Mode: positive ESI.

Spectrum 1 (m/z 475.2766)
strong (>30%): 86.0971 [C5H12N+] 187.1443 [C9H19N2O2+] 261.1447 [C11H21N2O5+]
medium (5-30%): 69.0707 [C5H9+] 70.0659 [C4H8N+] 74.0608 [C3H8NO+] 84.0451 [C4H6NO+] 101.0715 [C4H9N2O+] 142.1227 [C8H16NO+] 148.0606 [C5H10NO4+] 215.1392 [C10H19N2O3+]
weak (<5%): 56.0504 [C3H6N+] 72.0816 [C4H10N+] 102.0554 [C4H8NO2+]
Call: Ion C21H39N4O8+, likely [M+H]+ of C21H38N4O8; structure open. Collision energy 27.5.

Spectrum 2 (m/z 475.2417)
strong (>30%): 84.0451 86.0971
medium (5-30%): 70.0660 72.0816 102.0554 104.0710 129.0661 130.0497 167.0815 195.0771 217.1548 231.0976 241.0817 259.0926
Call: By mass alone: 167.0815 C8H11N2O2+, 130.0497 C5H8NO3+, 129.0661 C5H9N2O2+, 104.0710 C4H10NO2+, 102.0554 C4H8NO2+. Collision energy 27.5.

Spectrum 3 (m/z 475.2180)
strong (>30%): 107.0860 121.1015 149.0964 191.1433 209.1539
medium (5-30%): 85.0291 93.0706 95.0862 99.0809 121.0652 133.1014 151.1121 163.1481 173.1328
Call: Losses from the precursor: C12H20O10 to 151.1121. By mass alone: 173.1328 C13H17+, 163.1481 C12H19+, 151.1121 C10H15O+, 149.0964 C10H13O+, 133.1014 C10H13+, 121.1015 C9H13+, 121.0652 C8H9O+, 107.0860 C8H11+, 99.0809 C6H11O+. Collision energy 27.5.

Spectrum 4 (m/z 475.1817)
strong (>30%): 111.0445 [C6H7O2+] 227.1280 [C12H19O4+]
medium (5-30%): 68.0265 83.0499 [C5H7O+] 125.0600 [C7H9O2+] 127.0394 [C6H7O3+] 153.0548 [C8H9O3+] 209.1175 [C12H17O3+]
weak (<5%): 69.0344 69.0707 81.0343 85.0290 97.0654 139.0392
Call: Ion formula probably C21H31O12+. Collision energy 27.5.

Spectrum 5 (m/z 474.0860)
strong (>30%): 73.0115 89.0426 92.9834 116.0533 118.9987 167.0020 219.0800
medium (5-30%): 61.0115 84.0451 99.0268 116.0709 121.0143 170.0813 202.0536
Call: By mass alone: 170.0813 C8H12NO3+, 116.0709 C5H10NO2+. Collision energy 27.5.

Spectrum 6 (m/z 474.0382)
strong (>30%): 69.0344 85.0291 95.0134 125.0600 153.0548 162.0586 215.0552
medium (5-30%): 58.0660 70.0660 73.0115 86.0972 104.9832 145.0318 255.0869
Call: By mass alone: 153.0548 C8H9O3+, 125.0600 C7H9O2+, 95.0134 C5H3O2+. Collision energy 27.5.

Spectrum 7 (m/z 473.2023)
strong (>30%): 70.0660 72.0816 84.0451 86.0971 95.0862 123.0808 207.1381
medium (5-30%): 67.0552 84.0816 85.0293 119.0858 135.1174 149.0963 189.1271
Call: Losses from the precursor: C12H20O10 to 149.0963. By mass alone: 149.0963 C10H13O+, 135.1174 C10H15+, 123.0808 C8H11O+, 119.0858 C9H11+, 95.0862 C7H11+. Collision energy 27.5.

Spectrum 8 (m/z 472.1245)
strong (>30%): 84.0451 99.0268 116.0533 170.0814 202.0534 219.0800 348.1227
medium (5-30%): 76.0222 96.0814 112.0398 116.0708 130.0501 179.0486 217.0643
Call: By mass alone: 170.0814 C8H12NO3+, 130.0501 C5H8NO3+, 116.0708 C5H10NO2+, 112.0398 C5H6NO2+, 96.0814 C6H10N+. Collision energy 27.5.

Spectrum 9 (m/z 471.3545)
strong (>30%): 86.0971 [C5H12N+] 100.1127 [C6H14N+] 227.1756 [C12H23N2O2+]
medium (5-30%): 55.0551 [C4H7+] 70.0660 [C4H8N+] 72.0816 [C4H10N+] 83.0864 [C6H11+] 84.0451 [C4H6NO+] 84.0814 [C5H10N+] 110.0719 [C5H8N3+] 147.0442 [C9H7O2+] 201.0934 209.1652 [C12H21N2O+] 245.1867 [C12H25N2O3+]
Call: Ion formula probably C24H47N4O5+. Collision energy 27.5.

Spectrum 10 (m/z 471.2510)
strong (>30%): 57.0344 [C3H5O+] 67.0551 [C5H7+] 79.0550 [C6H7+] 81.0706 [C6H9+] 93.0705 [C7H9+] 98.9847 [H4O4P+] 137.0000 [C3H6O4P+] 155.0105 [C3H8O5P+] 211.0367 [C6H12O6P+] 335.2580 [C21H35O3+] 471.2508 [C24H40O7P+ precursor]
medium (5-30%): 91.0549 [C7H7+] 95.0861 [C7H11+] 107.0861 [C8H11+]
Call: Ion formula probably C24H40O7P+. Collision energy 27.5.

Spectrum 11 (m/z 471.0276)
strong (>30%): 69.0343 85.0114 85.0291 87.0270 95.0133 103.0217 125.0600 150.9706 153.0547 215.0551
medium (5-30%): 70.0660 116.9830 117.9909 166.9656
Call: By mass alone: 153.0547 C8H9O3+, 125.0600 C7H9O2+, 95.0133 C5H3O2+. Collision energy 27.5.

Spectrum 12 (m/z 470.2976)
strong (>30%): 70.0660 [C4H8N+] 72.0816 [C4H10N+] 86.0971 [C5H12N+] 116.0710 [C5H10NO2+] 143.1180 [C7H15N2O+] 171.1129 [C8H15N2O2+] 242.1500 [C11H20N3O3+]
medium (5-30%): 84.0451 [C4H6NO+] 130.0502 [C5H8NO3+] 170.0814 [C8H12NO3+] 229.1547 [C11H21N2O3+] 251.0519 327.2390 [C16H31N4O3+] 355.2340 [C17H31N4O4+]
Call: Ion C22H40N5O6+, likely [M+H]+ of C22H39N5O6; structure open. Collision energy 27.5.
Candidates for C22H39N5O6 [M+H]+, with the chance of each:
Gln-Leu-Leu-Pro, CC(C)CC(NC(=O)C(N)CCC(N)=O)C(=O)NC(CC(C)C)C(=O)N1CCCC1C(=O)O 0.10
CCC(C)C(NC(=O)CNC(=O)C(C)(C)NC(=O)C(N)C(C)C)C(=O)N1CCCC1C(=O)O (in silico) 0.08
CC(=O)NCCCCC(NC(=O)C(C)N)C(=O)NC(CC(C)C)C(=O)N1CCCC1C(=O)O (in silico) 0.04
other 0.78

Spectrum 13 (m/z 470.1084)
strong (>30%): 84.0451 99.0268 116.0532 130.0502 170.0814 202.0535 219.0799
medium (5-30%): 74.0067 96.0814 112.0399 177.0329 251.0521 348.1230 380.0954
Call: By mass alone: 170.0814 C8H12NO3+, 130.0502 C5H8NO3+, 112.0399 C5H6NO2+. Collision energy 27.5.

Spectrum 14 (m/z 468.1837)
strong (>30%): 69.0343 [C4H5O+] 149.0745 [C5H13N2OS+] 338.1204 [C12H24N3O4S2+]
medium (5-30%): 72.0452 [C3H6NO+] 76.0223 [C2H6NS+] 78.0379 [C2H8NS+] 102.0377 [C4H8NS+] 128.0531 [C6H10NS+] 131.0638 [C5H11N2S+] 132.0480 [C5H10NOS+] 140.0706 [C7H10NO2+] 144.0480 [C6H10NOS+] 321.0939 [C12H21N2O4S2+] 450.1732 [C18H32N3O6S2+]
Call: Ion C18H34N3O7S2+, likely [M+H]+ of C18H33N3O7S2; structure open. Collision energy 27.5.

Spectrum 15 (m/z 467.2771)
strong (>30%): 57.0708 [C4H9+] 98.9847 [H4O4P+] 155.0106 [C3H8O5P+] 313.2738 [C19H37O3+]
medium (5-30%): 57.0344 [C3H5O+] 67.0551 [C5H7+] 69.0708 [C5H9+] 71.0864 [C5H11+] 81.0707 [C6H9+] 83.0863 [C6H11+] 85.1019 [C6H13+] 95.0861 [C7H11+] 109.1016 [C8H13+] 449.2666 [C22H42O7P+]
Call: Ion formula probably C22H44O8P+. Likely class: Glycerophospholipids. Collision energy 27.5.

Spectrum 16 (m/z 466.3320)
strong (>30%): 81.0706 [C6H9+] 95.0862 [C7H11+] 151.0755 [C9H11O2+]
medium (5-30%): 67.0551 [C5H7+] 69.0707 [C5H9+] 79.0549 [C6H7+] 93.0704 [C7H9+] 107.0859 [C8H11+] 109.1016 [C8H13+] 121.1014 [C9H13+] 123.1168 [C9H15+] 149.1325 [C11H17+] 166.0624 [C9H10O3+•] 206.0812 [C11H12NO3+]
Call: Ion formula probably C30H44NO3+. Collision energy 27.5.

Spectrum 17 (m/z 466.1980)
strong (>30%): 466.1978 [C25H28N3O6+ precursor]
medium (5-30%): 163.0868 [C9H11N2O+] 225.1025 [C14H13N2O+] 285.1237 [C16H17N2O3+] 304.1173 332.1401 [C20H18N3O2+] 391.1529 [C22H21N3O4+•] 406.1765 [C23H24N3O4+]
weak (<5%): 189.1021 [C11H13N2O+] 226.1100 [C14H14N2O+•] 239.1180 [C15H15N2O+] 297.1226 319.1311 [C19H17N3O2+•] 389.1487
Call: Ion formula probably C25H28N3O6+. Collision energy 27.5.
Candidates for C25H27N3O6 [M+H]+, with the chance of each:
Uroerythrin, C=CC1=C(C)C(=O)N=C1C=c1[nH]c(=Cc2[nH]c(O)c(C)c2CCC(=O)O)c(CCC(=O)O)c1C 0.14
C=CC1=C(C)C(=O)NC1=Cc1[nH]c(C=C2NC(=O)C(C)=C2CCC(=O)O)c(CCC(=O)O)c1C 0.10
C=CC1=C(C)C(=Cc2[nH]c(C=C3NC(=O)C(C)=C3CCC(=O)O)c(CCC(=O)O)c2C)NC1=O 0.04
other 0.72

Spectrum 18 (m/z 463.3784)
strong (>30%): 55.0552 [C4H7+] 57.0708 [C4H9+] 69.0707 [C5H9+] 71.0863 [C5H11+] 81.0707 [C6H9+] 83.0863 [C6H11+] 95.0862 [C7H11+] 97.1018 [C7H13+] 105.0702 [C8H9+] 107.0861 [C8H11+] 119.0859 [C9H11+] 133.1014 [C10H13+] 135.0807 [C9H11O+] 445.3683 [C29H49O3+]
Call: Ion C29H51O4+, likely [M+H]+ of C29H50O4; structure open. Collision energy 27.5.

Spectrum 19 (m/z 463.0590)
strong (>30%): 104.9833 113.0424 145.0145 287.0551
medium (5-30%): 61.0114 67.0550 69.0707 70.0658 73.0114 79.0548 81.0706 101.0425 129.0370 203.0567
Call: By mass alone: 79.0548 C6H7+. Candidate ion formulas, none certain: C15H19N4O9S2+ (score 0.43, explains 67%). Collision energy 27.5.

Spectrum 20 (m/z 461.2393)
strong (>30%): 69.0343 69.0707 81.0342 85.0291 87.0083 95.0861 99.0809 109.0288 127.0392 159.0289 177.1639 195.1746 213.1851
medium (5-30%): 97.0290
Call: By mass alone: 159.0289 C6H7O5+, 127.0392 C6H7O3+, 109.0288 C6H5O2+, 99.0809 C6H11O+, 97.0290 C5H5O2+, 95.0861 C7H11+. Collision energy 27.5.

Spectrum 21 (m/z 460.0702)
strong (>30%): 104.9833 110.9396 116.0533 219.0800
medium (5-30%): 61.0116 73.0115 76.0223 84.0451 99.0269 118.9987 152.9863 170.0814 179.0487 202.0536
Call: By mass alone: 170.0814 C8H12NO3+. Collision energy 27.5.

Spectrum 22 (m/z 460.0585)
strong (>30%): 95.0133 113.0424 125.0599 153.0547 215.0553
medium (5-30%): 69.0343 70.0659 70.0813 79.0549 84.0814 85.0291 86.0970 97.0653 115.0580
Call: By mass alone: 153.0547 C8H9O3+, 125.0599 C7H9O2+, 97.0653 C6H9O+, 95.0133 C5H3O2+, 86.0970 C5H12N+. Collision energy 27.5.

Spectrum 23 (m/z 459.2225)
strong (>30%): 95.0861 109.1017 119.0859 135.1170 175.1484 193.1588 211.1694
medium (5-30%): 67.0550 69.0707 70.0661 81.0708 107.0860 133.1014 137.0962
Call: Losses from the precursor: C12H20O10 to 135.1170. By mass alone: 137.0962 C9H13O+, 135.1170 C10H15+, 133.1014 C10H13+, 119.0859 C9H11+, 109.1017 C8H13+, 107.0860 C8H11+, 95.0861 C7H11+. Collision energy 27.5.

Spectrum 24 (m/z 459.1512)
strong (>30%): 70.0660 [C4H8N+] 86.0971 [C5H12N+] 169.0761 [C11H9N2+] 195.0559 [C12H7N2O+] 225.0659 [C13H9N2O2+] 239.0815 [C14H11N2O2+] 267.0768 [C15H11N2O3+] 271.0714 [C14H11N2O4+] 285.0874 [C15H13N2O4+] 295.0714 [C16H11N2O4+] 313.0819 [C16H13N2O5+] 399.1300 [C19H19N4O6+] 441.1404 [C21H21N4O7+] 459.1505 [C21H23N4O8+ precursor]
Call: Ion formula probably C21H23N4O8+. Collision energy 27.5.

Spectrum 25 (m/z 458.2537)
strong (>30%): 91.0548 [C7H7+] 93.0707 [C7H9+] 105.0704 [C8H9+] 119.0858 [C9H11+] 131.0858 [C10H11+] 133.1014 [C10H13+] 143.0858 [C11H11+] 145.1013 [C11H13+] 173.1328 [C13H17+] 178.0499 [C9H8NO3+] 209.1326 [C16H17+] 252.0868 [C12H14NO5+] 265.1954 [C20H25+] 366.1913 [C19H28NO6+]
Call: Ion formula probably C26H36NO6+. Collision energy 27.5.

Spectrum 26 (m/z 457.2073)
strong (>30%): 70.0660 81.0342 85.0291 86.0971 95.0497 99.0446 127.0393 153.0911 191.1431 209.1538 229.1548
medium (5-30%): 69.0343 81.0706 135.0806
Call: By mass alone: 135.0806 C9H11O+, 127.0393 C6H7O3+, 99.0446 C5H7O2+, 95.0497 C6H7O+. Collision energy 27.5.

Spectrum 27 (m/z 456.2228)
strong (>30%): 127.0393 [C6H7O3+] 150.1279 [C10H16N+] 190.1591 [C13H20N+] 456.2230 [C22H34NO9+ precursor]
medium (5-30%): 69.0343 [C4H5O+] 70.0660 [C4H8N+] 81.0342 [C5H5O+] 85.0291 [C4H5O2+] 86.0972 [C5H12N+] 87.0084 [C3H3O3+] 97.0290 [C5H5O2+] 109.0288 [C6H5O2+] 192.1749 [C13H22N+] 412.2337 [C21H34NO7+]
Call: Ion formula probably C22H34NO9+. Collision energy 27.5.

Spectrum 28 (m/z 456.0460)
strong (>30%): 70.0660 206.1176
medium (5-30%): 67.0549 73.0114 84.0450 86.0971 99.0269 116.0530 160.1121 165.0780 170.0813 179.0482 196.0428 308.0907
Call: By mass alone: 170.0813 C8H12NO3+, 160.1121 C11H14N+, 84.0450 C4H6NO+. Collision energy 27.5.

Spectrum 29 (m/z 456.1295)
strong (>30%): 73.0115 [C3H5S+]
medium (5-30%): 75.0271 [C3H7S+] 76.0223 [C2H6NS+] 84.0451 [C4H6NO+] 116.0533 [C5H10NS+] 117.0736 [C6H13S+] 130.0502 [C5H8NO3+] 149.0455 170.0814 [C8H12NO3+] 177.0329 179.0487 211.0209 219.0797 [C8H15N2O3S+] 251.0520 [C8H15N2O3S2+]
Call: Ion C16H30N3O6S3+, likely [M+H]+ of C16H29N3O6S3; structure open. Likely class: Carboxylic acids and derivatives. Collision energy 27.5.
Candidates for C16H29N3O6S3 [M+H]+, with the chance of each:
CCCSSC(CC)SCC(NC(=O)CCC(N)C(=O)O)C(=O)NCC(=O)O (in silico) 0.11
other 0.89

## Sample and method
Source given for the study: Allium macrostemon
Mass spectrometer: Q Exactive
Dataset: Reference metabolome of Allium macrostemon, several tissues, redundant spectra removed
